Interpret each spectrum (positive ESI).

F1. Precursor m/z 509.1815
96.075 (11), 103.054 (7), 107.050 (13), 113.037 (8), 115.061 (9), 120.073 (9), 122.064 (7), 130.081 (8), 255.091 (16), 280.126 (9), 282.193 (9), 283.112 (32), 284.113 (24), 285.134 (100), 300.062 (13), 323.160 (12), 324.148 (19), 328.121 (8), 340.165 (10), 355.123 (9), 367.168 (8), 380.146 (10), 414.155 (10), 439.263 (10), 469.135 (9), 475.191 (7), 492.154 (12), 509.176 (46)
Precursor loses NH3 to 492.154. Low-mass fragments fit 103.054 C8H7+. No formula scored well. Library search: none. Eluted at 272 s.

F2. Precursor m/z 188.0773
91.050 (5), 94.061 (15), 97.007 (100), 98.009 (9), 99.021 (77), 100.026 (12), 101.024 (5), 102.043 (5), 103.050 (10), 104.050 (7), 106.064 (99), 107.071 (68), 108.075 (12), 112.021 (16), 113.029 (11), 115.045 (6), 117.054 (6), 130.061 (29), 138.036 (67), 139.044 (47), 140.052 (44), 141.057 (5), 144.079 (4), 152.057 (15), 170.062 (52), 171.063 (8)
Low-mass fragments fit 117.054 C5H9O3+. No formula scored well. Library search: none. Eluted at 278 s.

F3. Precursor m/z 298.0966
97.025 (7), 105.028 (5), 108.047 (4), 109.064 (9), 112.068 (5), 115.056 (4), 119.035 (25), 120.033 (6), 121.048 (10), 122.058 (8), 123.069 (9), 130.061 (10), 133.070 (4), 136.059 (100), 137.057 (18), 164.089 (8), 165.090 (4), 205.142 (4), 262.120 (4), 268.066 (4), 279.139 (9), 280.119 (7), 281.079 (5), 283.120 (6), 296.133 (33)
Ion C11H16N5O3S+, likely [M+H]+ of C11H15N5O3S; structure open. Estimated probability 0.87. Eluted at 281 s.
Peak formulas, by exact mass: 137.057 C6H7N3O+• | 130.061 C4H8N3O2+ | 119.035 C5H3N4+ | 115.056 C6H11S+ | 109.064 C7H9O+ | 108.047 C3H10NOS+ | 105.028 C2H5N2O3+

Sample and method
Organism or sample type: Bacteria (unidentified marine isolate)
Instrument: micrOTOF-Q II
Preparation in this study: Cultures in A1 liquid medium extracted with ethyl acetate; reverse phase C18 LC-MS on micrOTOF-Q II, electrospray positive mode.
Medium: A1 liquid medium
Insecticidal activity class: C
Method: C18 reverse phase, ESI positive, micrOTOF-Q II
Material: bacterial culture extract
Extract: ethyl acetate
Project: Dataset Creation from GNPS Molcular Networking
